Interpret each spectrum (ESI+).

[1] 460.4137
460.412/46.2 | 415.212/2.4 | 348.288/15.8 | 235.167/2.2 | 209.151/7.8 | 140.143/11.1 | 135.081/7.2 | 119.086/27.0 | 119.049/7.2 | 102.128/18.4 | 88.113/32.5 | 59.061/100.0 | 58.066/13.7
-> Best ion formula, uncertain: C30H54NO2+. The call may need more than this one scan. tR 2.0 min.

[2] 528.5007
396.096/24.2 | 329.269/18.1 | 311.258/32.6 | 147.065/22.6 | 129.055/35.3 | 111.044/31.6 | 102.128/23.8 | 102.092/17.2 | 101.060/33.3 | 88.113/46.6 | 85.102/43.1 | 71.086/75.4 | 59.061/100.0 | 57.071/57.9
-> Composition C32H66NO4+; not identified further. Class: Fatty Acyls. Estimated probability 0.95. tR 2.0 min.
Annotated peaks: 57.071: C4H9+; 71.086: C5H11+; 85.102: C6H13+; 101.060: C5H9O2+; 111.044: C6H7O2+; 129.055: C6H9O3+; 147.065: C6H11O4+; 329.269: C19H37O4+

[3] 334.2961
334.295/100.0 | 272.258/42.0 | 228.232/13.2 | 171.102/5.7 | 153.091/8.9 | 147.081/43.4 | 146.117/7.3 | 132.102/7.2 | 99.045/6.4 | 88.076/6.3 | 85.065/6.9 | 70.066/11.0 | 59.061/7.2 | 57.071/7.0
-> Best ion formula, uncertain: C18H40NO4+. Estimated probability 0.71. tR 2.0 min.
Annotated peaks: 57.071: C4H9+; 70.066: C4H8N+; 85.065: C5H9O+; 88.076: C4H10NO+; 99.045: C5H7O2+; 132.102: C6H14NO2+; 146.117: C7H16NO2+; 153.091: C9H13O2+; 171.102: C9H15O3+; 228.232: C14H30NO+; 272.258: C16H34NO2+ (C2H6O2 lost); 334.295: C18H40NO4+ precursor
Possible structures (probability): CCCCCCCCCC[N+](CCO)(CCO)CCOCCO as [M]+ (in silico) (12%); 2-[2-[decyl-[2-(2-hydroxyethoxy)ethyl]amino]ethoxy]ethanol, CCCCCCCCCCN(CCOCCO)CCOCCO as [M+H]+ (7%); not listed (81%)

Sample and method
Organism: Homo sapiens
Mass spectrometer: Q-Exactive
Study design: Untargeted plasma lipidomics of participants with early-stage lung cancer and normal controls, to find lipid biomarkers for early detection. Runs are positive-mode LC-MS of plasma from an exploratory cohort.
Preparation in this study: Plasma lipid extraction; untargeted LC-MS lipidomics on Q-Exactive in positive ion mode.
Clinical group: normal control
Method: positive mode LC-MS, Q-Exactive
Material: plasma
Title: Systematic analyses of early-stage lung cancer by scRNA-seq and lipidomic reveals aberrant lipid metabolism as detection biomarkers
